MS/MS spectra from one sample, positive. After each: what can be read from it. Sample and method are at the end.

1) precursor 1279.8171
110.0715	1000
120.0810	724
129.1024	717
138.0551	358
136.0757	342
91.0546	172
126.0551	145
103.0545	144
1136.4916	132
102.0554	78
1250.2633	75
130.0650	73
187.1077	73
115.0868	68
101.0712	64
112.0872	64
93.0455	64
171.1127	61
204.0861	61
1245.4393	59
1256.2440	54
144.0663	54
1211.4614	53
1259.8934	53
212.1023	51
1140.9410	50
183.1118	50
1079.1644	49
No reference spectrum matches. Formula: undetermined. By mass alone: 144.0663 C6H10NO3+, 130.0650 C9H8N+, 120.0810 C8H10N+, 115.0868 C5H11N2O+, 112.0872 C5H10N3+, 110.0715 C5H8N3+, 103.0545 C8H7+, 102.0554 C4H8NO2+, 101.0712 C4H9N2O+, 93.0455 C5H5N2+, 91.0546 C7H7+. Possible markers: 120.0810 (phenylalanine immonium), 110.0715 (histidine immonium), 91.0546 (benzyl or tropylium). tR 6.1 min.

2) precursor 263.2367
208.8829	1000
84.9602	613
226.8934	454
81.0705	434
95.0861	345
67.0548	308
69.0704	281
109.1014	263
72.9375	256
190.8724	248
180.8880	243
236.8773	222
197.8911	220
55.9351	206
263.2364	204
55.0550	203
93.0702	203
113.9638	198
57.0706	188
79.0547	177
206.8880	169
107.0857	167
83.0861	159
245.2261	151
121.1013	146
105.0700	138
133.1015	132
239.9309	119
The ion is C18H31O+. tR 6.7 min.

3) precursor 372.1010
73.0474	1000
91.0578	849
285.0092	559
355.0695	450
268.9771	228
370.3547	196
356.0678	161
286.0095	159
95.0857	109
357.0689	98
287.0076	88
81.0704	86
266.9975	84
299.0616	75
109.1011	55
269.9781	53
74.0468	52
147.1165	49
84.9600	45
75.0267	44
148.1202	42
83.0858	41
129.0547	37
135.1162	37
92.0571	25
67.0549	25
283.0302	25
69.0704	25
Reads as siloxane background ion. tR 6.7 min.

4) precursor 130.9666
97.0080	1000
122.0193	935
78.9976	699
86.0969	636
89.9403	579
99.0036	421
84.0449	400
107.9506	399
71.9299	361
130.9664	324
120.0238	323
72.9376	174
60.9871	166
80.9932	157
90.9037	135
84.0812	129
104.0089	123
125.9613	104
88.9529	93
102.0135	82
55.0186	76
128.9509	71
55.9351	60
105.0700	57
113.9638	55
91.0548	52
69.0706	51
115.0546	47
Reads as iron adduct ion (FeC2H5NO2+). A better scan would help confirm this. tR 7.5 min.

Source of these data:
Organism or sample type: Mus musculus
Instrument: Q Exactive
Preparation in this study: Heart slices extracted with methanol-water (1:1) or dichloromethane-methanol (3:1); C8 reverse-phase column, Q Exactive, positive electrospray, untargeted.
Run details: material: heart slices; extract: methanol-water (1:1); latitude and longitude as deposited: 35.19 N, 97.44 W; method: C8 column, positive mode, Q Exactive
Dataset: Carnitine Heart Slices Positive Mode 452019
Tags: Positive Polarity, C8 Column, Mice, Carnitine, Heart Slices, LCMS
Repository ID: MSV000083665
